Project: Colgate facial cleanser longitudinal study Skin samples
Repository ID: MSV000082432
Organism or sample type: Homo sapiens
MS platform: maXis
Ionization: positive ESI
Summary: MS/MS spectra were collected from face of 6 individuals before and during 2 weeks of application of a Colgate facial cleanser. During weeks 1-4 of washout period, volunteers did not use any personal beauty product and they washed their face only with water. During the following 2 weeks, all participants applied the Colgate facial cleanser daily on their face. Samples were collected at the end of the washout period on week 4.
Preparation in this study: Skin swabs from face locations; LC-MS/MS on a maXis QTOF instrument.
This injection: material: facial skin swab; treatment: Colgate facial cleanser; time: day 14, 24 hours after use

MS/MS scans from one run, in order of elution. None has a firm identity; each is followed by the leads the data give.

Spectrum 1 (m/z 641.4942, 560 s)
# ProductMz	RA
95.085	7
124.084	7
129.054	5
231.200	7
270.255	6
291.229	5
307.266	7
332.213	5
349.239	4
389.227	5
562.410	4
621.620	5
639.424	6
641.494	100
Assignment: By mass alone: 95.085 C7H11+.

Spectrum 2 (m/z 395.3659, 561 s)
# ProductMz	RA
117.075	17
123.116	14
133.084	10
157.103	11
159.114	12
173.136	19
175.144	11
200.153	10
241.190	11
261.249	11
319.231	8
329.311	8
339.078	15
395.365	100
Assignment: Composition C29H47+; not identified further. A better scan would help confirm this. Much of the strong signal is not assigned to this ion.

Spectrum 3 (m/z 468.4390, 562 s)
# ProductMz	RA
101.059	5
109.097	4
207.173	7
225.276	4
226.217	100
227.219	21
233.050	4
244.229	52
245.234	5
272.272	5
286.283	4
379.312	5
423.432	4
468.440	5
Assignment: Likely formula C29H57NO3 ([M+H]+, ion C29H58NO3+). A better scan would help confirm this.
Assigned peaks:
- 468.440 precursor
- 244.229 C14H30NO2+
- 226.217 C14H28NO+
- 207.173 C14H23O+
- 101.059 C5H9O2+

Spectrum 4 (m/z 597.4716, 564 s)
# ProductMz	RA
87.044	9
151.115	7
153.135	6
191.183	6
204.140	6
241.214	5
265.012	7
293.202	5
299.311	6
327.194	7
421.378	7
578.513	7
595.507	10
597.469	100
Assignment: By mass alone: 87.044 C4H7O2+.

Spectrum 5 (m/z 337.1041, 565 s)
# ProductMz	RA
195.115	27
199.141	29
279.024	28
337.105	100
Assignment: Ion formula probably C18H18NaO5+.
Assigned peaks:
- 337.105 precursor
- 279.024 C14H8NaO5+ loss of C4H10

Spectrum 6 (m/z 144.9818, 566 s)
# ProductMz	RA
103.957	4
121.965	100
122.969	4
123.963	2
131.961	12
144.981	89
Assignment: Reads as inorganic or metal-containing ion.

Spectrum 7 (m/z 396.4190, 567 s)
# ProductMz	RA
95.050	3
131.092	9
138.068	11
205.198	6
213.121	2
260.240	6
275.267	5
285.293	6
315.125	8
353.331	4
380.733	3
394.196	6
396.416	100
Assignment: Ion formula probably C26H54NO+. A better scan would help confirm this.

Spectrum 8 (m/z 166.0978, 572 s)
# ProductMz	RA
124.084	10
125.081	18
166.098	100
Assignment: Ion formula probably C8H12N3O+. A better scan would help confirm this.

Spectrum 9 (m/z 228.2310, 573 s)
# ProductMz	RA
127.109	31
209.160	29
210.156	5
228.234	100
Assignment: Ion formula probably C14H30NO+. A better scan would help confirm this.

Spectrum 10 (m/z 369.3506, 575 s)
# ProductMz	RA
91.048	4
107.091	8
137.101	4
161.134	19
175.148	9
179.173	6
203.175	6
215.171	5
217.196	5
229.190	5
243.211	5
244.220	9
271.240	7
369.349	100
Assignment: Composition C27H45+; not identified further.

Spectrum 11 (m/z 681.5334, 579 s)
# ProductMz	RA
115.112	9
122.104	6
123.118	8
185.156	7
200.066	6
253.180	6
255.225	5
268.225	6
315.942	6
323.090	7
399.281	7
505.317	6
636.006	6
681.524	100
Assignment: By mass alone: 115.112 C7H15O+.

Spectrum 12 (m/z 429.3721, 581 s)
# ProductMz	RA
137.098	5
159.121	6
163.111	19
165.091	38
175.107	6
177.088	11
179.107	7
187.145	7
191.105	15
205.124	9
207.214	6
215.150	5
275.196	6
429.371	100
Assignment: Composition C29H49O2+; not identified further.

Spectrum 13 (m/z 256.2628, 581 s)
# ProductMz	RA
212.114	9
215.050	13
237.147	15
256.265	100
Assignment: Ion formula probably C16H34NO+.

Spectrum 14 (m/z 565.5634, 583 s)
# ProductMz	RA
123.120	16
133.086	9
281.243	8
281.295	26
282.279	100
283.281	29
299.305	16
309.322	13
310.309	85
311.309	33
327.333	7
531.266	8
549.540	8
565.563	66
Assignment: [M+H]+ of C36H72N2O2; a weak lead is N-[2-(hexadecanoylamino)ethyl]octadecanamide, CCCCCCCCCCCCCCCCCC(=O)NCCNC(=O)CCCCCCCCCCCCCCC or something close to it. A better scan would help confirm this.
Chance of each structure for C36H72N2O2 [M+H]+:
- N-[2-(hexadecanoylamino)ethyl]octadecanamide, CCCCCCCCCCCCCCCCCC(=O)NCCNC(=O)CCCCCCCCCCCCCCC 69%
- other 31%
Assigned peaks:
- 565.563 precursor
- 310.309 C20H40NO+
- 299.305 C18H39N2O+
- 282.279 C18H36NO+
- 281.295 C18H37N2+

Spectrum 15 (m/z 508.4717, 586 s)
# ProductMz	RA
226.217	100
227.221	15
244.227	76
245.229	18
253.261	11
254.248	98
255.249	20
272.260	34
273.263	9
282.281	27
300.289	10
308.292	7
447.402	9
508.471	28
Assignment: Likely the lipid Cer 32:2;O2 (C32H61NO3, [M+H]+).
Assigned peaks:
- 508.471 precursor
- 308.292 C20H38NO+
- 300.289 C18H38NO2+
- 272.260 C16H34NO2+
- 254.248 C16H32NO+
- 244.227 C14H30NO2+
- 226.217 C14H28NO+

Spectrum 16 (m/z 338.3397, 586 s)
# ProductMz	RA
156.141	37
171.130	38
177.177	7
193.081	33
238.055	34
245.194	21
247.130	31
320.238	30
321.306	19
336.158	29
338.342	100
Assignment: Ion formula probably C22H44NO+. A better scan would help confirm this.

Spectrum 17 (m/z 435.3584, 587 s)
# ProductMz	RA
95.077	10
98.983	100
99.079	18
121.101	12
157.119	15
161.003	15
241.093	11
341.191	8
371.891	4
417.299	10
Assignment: [M+H]+ of C24H51O4P; best candidate, uncertain: Tris(2-ethylhexyl)phosphate, CCCCC(CC)COP(=O)(OCC(CC)CCCC)OCC(CC)CCCC. Likely class: Organic phosphoric acids and derivatives.
Chance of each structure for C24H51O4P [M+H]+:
- Tris(2-ethylhexyl)phosphate, CCCCC(CC)COP(=O)(OCC(CC)CCCC)OCC(CC)CCCC 53%
- other 47%
Assigned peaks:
- 121.101 C9H13+
- 98.983 H4O4P+

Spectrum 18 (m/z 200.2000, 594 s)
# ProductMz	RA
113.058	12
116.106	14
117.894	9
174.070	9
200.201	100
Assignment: Likely formula C12H25NO ([M+H]+, ion C12H26NO+).

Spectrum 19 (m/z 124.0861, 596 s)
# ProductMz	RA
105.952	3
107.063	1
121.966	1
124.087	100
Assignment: Ion formula probably C6H10N3+. A better scan would help confirm this.

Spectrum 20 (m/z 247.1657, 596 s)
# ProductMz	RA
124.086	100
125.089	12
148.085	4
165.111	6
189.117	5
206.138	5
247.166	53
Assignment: Composition C12H19N6+; not identified further. A better scan would help confirm this.
Assigned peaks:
- 247.166 precursor
- 124.086 C6H10N3+ loss of C6H9N3

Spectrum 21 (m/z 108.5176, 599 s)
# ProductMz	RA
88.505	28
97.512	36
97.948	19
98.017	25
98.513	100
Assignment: Reads as inorganic or metal-containing ion. A better scan would help confirm this.

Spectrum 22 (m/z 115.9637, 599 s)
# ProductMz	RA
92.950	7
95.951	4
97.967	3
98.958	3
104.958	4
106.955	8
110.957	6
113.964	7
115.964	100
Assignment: Reads as inorganic or metal-containing ion.

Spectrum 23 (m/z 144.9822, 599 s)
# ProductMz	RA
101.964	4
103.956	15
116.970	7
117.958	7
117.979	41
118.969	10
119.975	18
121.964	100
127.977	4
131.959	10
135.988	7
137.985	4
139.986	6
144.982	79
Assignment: Reads as inorganic or metal-containing ion.

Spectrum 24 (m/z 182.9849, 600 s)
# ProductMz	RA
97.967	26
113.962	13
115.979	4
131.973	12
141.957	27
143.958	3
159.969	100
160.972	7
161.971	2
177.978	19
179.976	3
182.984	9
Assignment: Reads as inorganic or metal-containing ion.

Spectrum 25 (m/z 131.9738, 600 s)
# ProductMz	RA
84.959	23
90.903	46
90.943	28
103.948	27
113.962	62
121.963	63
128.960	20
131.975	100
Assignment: Reads as inorganic or metal-containing ion.

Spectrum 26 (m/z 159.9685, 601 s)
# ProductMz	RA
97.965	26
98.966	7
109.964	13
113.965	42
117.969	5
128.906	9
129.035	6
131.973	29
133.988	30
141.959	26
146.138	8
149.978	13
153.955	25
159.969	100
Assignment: Ion formula probably C4H2NO4S+. A better scan would help confirm this.

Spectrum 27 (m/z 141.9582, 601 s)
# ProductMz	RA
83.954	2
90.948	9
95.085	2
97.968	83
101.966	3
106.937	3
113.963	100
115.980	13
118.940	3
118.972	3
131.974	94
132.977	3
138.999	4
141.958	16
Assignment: Reads as inorganic or metal-containing ion.
